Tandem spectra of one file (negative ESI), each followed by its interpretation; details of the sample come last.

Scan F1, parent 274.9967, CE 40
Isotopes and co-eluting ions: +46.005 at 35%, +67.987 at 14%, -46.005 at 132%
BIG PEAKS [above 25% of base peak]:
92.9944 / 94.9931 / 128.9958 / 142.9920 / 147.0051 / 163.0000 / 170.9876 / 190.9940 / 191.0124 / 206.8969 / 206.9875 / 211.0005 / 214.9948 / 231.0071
Neutral losses: CO2 to 231.0071. Elutes at 5.5 min.

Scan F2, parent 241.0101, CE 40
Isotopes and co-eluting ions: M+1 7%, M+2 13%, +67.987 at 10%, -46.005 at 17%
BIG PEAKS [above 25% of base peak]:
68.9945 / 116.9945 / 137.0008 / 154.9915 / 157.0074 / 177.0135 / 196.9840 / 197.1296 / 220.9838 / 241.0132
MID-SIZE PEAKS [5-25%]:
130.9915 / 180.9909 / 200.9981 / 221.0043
Neutral losses: HF to 221.0043. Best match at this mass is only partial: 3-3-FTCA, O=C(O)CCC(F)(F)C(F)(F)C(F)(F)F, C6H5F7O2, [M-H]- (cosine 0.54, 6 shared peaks). Elutes at 5.5 min.

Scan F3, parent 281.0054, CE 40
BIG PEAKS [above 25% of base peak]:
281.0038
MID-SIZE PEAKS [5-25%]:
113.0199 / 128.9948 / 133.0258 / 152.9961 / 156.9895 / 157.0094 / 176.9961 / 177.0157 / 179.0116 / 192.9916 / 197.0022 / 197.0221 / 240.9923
Unassigned. The spectrum may be mixed. Elutes at 5.4 min.

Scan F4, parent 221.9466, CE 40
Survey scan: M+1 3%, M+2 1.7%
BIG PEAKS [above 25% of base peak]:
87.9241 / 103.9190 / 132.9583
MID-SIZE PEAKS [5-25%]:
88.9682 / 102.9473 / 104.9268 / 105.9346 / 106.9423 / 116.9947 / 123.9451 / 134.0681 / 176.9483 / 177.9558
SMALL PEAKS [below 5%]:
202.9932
Likely inorganic or metal-containing ion. Estimated probability 0.80. Elutes at 5.5 min.

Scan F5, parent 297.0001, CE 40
BIG PEAKS [above 25% of base peak]:
128.9950 / 144.9898 / 164.9959 / 169.0072 / 192.9907 / 212.9978 / 228.9659 / 233.0043 / 296.9984 [precursor]
MID-SIZE PEAKS [5-25%]:
94.9930 / 116.9944 [C5F3- (loss of C3H4F4O4)] / 173.0219 / 222.1561 / 222.1816
Tentative composition C8H4F7O4-. Another ion of the same compound would help confirm this. Estimated probability 0.74. The spectrum may be mixed. Elutes at 5.5 min.

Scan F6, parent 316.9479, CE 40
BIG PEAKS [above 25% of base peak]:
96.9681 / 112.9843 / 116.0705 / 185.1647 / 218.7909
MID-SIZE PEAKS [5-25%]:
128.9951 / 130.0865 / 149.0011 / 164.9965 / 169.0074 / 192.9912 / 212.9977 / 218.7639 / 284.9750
No confident match or formula. The spectrum may be mixed. Elutes at 5.5 min.

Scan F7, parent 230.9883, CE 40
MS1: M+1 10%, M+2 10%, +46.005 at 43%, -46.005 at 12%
BIG PEAKS [above 25% of base peak]:
116.9945 [C5F3- (loss of C2HF3O2)] / 182.9869 / 230.9872 [precursor]
MID-SIZE PEAKS [5-25%]:
99.9243 / 144.9893 / 147.0048 / 154.9914 [C5F5- (loss of C2HFO2)] / 190.9953 / 210.9809 [C7F5O2- (loss of HF)] / 211.0007 / 218.7698
SMALL PEAKS [below 5%]:
94.9925 / 126.9987 / 162.9996
Tentative composition C7HF6O2-. A better scan would help confirm this. Estimated probability 0.82. Elutes at 5.5 min.

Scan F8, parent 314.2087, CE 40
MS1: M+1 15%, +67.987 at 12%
BIG PEAKS [above 25% of base peak]:
88.0392 [C3H6NO2-] / 116.0704 [C5H10NO2- (loss of C10H18N2O2)] / 219.2491 / 314.2079 [precursor]
MID-SIZE PEAKS [5-25%]:
94.9936 / 116.9943 [C2HN2O4- (loss of C13H27N)] / 129.1023 [C6H13N2O- (loss of C9H15NO3)] / 171.1492 [C9H19N2O- (loss of C6H9NO3)] / 182.9860 / 212.9969 / 225.1610 [C12H21N2O2- (loss of C3H7NO2)] / 230.9878 / 233.0032 / 270.2193 [C14H28N3O2- (loss of CO2)]
Ion C15H28N3O4-, likely [M-H]- of C15H29N3O4; structure open. A better scan would help confirm this. Estimated probability 0.93. Elutes at 5.4 min.

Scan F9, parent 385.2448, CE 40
BIG PEAKS [above 25% of base peak]:
88.0391 [C3H6NO2-] / 385.2452 [precursor]
MID-SIZE PEAKS [5-25%]:
87.0550 [C3H7N2O-] / 112.9843 / 115.0862 [C5H11N2O-] / 116.0703 [C5H10NO2-] / 126.0994 / 129.1024 [C6H13N2O-] / 130.0862 [C6H12NO2-] / 171.1013 [C9H15O3-] / 187.0961 [C9H15O4- (loss of C9H18N4O)] / 188.1001 / 216.9883 / 220.9070
Ion C18H33N4O5-, likely [M-H]- of C18H34N4O5; structure open. A better scan would help confirm this. Estimated probability 0.93. The spectrum may be mixed. Elutes at 5.6 min.

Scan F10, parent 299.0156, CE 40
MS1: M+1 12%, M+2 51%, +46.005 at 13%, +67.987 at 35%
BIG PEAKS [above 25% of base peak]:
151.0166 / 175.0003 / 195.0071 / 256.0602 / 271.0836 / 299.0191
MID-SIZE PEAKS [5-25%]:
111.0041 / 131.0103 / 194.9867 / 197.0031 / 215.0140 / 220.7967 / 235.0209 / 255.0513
Composition C8H6F7O4-; not identified further. A better scan would help confirm this. Elutes at 5.5 min.

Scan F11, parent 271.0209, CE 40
BIG PEAKS [above 25% of base peak]:
128.9954 / 147.0054 [C6H2F3O- (loss of CH4F4O2)] / 167.0116 / 184.0502 / 219.1918 / 227.0568 / 228.0406
MID-SIZE PEAKS [5-25%]:
92.9944 [C3F3- (loss of C4H6F4O3)] / 116.9944 [C5F3- (loss of C2H6F4O3)] / 182.9872 / 187.0185 [C6H4F5O- (loss of CH2F2O2)] / 206.9871 [C5HF6O2- (loss of C2H5FO)] / 256.0602 / 271.0201 [precursor]
Tentative composition C7H6F7O3-. Another ion of the same compound would help confirm this. Estimated probability 0.83. The spectrum may be mixed. Elutes at 5.6 min.

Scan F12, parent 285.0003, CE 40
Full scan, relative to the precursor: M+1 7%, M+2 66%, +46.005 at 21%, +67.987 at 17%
BIG PEAKS [above 25% of base peak]:
116.9947 [C5F3- (loss of C2H4F4O4)] / 132.9897 [C5F3O- (loss of C2H4F4O3)] / 137.0009 / 152.9961 / 154.9914 / 157.0074 [C5H2F5- (loss of C2H2F2O4)] / 160.9853 [C3HF4O3- (loss of C4H3F3O)] / 180.9912 / 183.9130 / 200.9971 / 216.9906 / 219.7988 / 264.9909 [C7H3F6O4- (loss of HF)] / 268.9430
Composition C7H4F7O4-; not identified further. A better scan would help confirm this. Estimated probability 0.96. Elutes at 5.5 min.

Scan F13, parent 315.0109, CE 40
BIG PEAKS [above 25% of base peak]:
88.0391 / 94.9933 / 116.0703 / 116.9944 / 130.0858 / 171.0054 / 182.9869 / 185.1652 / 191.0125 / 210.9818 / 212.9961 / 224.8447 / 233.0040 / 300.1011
Tentative composition C8H6F7O5-. Another ion of the same compound would help confirm this. The spectrum may be mixed. Elutes at 5.5 min.

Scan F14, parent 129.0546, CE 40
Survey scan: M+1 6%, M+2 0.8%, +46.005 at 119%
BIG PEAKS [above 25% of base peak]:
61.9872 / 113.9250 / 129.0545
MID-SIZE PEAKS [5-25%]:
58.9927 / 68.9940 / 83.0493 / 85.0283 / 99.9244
Tentative composition C6H9O3-. Another ion of the same compound would help confirm this. Elutes at 5.5 min.

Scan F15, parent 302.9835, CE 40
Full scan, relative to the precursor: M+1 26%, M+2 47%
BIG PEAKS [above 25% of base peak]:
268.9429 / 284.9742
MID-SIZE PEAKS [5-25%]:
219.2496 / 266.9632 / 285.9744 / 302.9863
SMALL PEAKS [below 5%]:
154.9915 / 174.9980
Likely inorganic or metal-containing ion. Estimated probability 0.80. Elutes at 5.4 min.

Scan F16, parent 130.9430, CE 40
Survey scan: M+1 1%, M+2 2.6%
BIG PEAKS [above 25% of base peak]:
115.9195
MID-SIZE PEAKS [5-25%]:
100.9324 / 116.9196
Likely inorganic or metal-containing ion. Estimated probability 0.80. Elutes at 5.6 min.

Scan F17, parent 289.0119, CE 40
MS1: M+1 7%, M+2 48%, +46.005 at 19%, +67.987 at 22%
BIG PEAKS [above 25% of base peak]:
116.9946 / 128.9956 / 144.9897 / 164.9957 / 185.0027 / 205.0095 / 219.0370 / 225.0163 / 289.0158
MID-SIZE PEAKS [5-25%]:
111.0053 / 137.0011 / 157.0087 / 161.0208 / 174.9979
Tentative formulas, best first: C10H10FN2O3S2- (score 0.60, explains 86%). Under C10H10FN2O3S2-: main product ions: 185.0027 C6H5N2O3S-, 164.9957 C4H6FN2S2-, 137.0011 C2H5N2O3S-. Elutes at 5.4 min.

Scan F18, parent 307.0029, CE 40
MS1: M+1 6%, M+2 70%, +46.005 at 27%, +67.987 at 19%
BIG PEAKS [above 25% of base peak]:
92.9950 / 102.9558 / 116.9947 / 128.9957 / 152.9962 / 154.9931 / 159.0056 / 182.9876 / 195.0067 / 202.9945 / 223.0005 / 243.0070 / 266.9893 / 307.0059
The ion at 152.9962 would be the monomer if this is a proton-bound dimer. Elutes at 5.5 min.

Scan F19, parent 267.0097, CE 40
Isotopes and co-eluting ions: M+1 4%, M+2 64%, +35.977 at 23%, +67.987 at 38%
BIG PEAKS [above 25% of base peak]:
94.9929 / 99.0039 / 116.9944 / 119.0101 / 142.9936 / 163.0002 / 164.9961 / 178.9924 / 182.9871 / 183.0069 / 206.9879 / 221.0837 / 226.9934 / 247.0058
Neutral losses: C2H4O2 to 206.9879. Elutes at 5.5 min.

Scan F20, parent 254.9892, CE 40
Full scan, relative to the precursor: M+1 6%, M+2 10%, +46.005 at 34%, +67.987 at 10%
BIG PEAKS [above 25% of base peak]:
104.9944 [C4F3- (loss of C2H2F4O3)] / 121.0282 / 142.9915 [C4F5- (loss of C2H2F2O3)] / 170.9864 / 187.0006 / 190.9933 [C5HF6O- (loss of CHFO2)]
MID-SIZE PEAKS [5-25%]:
92.9944 [C3F3- (loss of C3H2F4O3)] / 108.0205 / 161.0211 / 166.9921 / 194.9867 [C4HF6O2- (loss of C2HFO)] / 212.0459 / 214.9939 / 221.9405
Tentative composition C6H2F7O3-. Estimated probability 0.75. Elutes at 5.5 min.

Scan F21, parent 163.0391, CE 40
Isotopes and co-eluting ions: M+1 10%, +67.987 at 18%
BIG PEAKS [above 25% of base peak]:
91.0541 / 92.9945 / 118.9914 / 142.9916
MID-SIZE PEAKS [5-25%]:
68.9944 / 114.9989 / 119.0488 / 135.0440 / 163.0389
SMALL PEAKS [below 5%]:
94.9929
Ion C9H7O3-, likely [M-H]- of C9H8O3; structure open. Much of the strong signal is not assigned to this ion. Elutes at 5.6 min.

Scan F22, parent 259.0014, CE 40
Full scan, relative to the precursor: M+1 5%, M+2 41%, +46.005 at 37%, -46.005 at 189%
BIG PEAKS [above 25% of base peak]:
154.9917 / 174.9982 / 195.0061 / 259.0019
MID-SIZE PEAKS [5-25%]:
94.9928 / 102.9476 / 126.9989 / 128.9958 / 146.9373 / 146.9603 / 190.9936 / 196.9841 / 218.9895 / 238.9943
Tentative composition C6H4F7O3-. The selected precursor is its M+2 isotope peak. Estimated probability 0.78. Elutes at 5.5 min.

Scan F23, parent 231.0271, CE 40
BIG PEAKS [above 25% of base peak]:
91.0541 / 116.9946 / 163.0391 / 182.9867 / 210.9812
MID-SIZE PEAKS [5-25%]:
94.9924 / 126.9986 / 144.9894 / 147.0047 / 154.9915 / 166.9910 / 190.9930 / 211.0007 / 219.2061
Tentative composition C10H8NaO5-. Another ion of the same compound would help confirm this. The spectrum may be mixed. Elutes at 5.6 min.

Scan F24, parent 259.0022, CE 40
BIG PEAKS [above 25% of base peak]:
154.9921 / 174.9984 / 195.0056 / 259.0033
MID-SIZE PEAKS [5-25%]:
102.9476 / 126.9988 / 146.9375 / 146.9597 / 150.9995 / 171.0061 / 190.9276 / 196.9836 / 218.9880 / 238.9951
Tentative composition C6H4F7O3-. The selected precursor is its M+2 isotope peak. Estimated probability 0.79. The spectrum may be mixed. Elutes at 5.5 min.

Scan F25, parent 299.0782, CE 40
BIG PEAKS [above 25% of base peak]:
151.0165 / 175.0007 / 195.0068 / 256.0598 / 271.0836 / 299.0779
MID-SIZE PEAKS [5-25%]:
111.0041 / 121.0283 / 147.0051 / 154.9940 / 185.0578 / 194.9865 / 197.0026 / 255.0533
Ion C14H11N4O4-, likely [M-H]- of C14H12N4O4; structure open. The spectrum may be mixed. Elutes at 5.6 min.

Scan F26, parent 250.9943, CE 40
BIG PEAKS [above 25% of base peak]:
147.0054 / 230.9879 [C7HF6O2- (loss of HF)] / 250.9933 [precursor]
MID-SIZE PEAKS [5-25%]:
92.9945 [C3F3- (loss of C4H2F4O2)] / 96.9587 / 108.9896 [C3F3O- (loss of C4H2F4O)] / 116.9944 [C5F3- (loss of C2H2F4O2)] / 126.9989 / 162.9993 [C4HF6- (loss of C3HFO2)] / 163.0385 / 167.0118 / 182.9866 / 187.0178 / 210.9816
Tentative composition C7H2F7O2-. Estimated probability 0.75. The spectrum may be mixed. Elutes at 5.5 min.

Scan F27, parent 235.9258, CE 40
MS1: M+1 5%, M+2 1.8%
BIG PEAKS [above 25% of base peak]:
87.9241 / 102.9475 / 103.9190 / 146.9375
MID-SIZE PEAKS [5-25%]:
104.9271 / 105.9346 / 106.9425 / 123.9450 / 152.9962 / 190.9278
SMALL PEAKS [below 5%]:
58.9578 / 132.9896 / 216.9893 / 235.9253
Likely inorganic or metal-containing ion. Estimated probability 0.80. Elutes at 5.5 min.

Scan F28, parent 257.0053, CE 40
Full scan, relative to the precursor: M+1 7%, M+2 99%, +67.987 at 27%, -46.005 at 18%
BIG PEAKS [above 25% of base peak]:
102.9987 [C4HF2O- (loss of C2H3F5O2)] / 132.9897 [C5F3O- (loss of CH4F4O2)] / 152.9958 / 173.0021 [C5H2F5O- (loss of CH2F2O2)] / 193.0087 [C5H3F6O- (loss of CHFO2)] / 257.0055 [precursor]
MID-SIZE PEAKS [5-25%]:
92.9944 [C3F3- (loss of C3H4F4O3)] / 104.9942 [C4F3- (loss of C2H4F4O3)] / 111.0052 / 116.9271 / 123.0053 [C4H2F3O- (loss of C2H2F4O2)] / 142.9918 [C4F5- (loss of C2H4F2O3)] / 216.9908 / 236.9983 [C6H3F6O3- (loss of HF)]
Tentative composition C6H4F7O3-. Estimated probability 0.84. Elutes at 5.5 min.

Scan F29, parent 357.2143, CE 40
BIG PEAKS [above 25% of base peak]:
78.9578 / 116.0705 [C5H10NO2-] / 357.2141 [precursor]
MID-SIZE PEAKS [5-25%]:
73.0397 [C2H5N2O-] / 88.0394 [C3H6NO2-] / 96.9684 / 115.0863 [C5H11N2O-] / 130.0862 [C6H12NO2-] / 159.1025 [C8H15O3- (loss of C8H14N4O2)] / 185.1653 [C10H21N2O- (loss of C6H8N2O4)] / 196.1459 [C10H18N3O- (loss of C6H11NO4)] / 224.8618 / 340.1884 [C16H26N3O5- (loss of NH3)]
SMALL PEAKS [below 5%]:
160.1049
Ion C16H29N4O5-, likely [M-H]- of C16H30N4O5; structure open. A better scan would help confirm this. Estimated probability 0.93. The spectrum may be mixed. Elutes at 5.4 min.

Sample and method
Source: Edwardsiella tarda
MS platform: Agilent 6470A
This injection: time: 5 h; material: Bacterial cells; strain: ATCC 15947; treatment: exogenous L-arginine; medium: M9 minimal medium; sample source: Wild-type
Dataset: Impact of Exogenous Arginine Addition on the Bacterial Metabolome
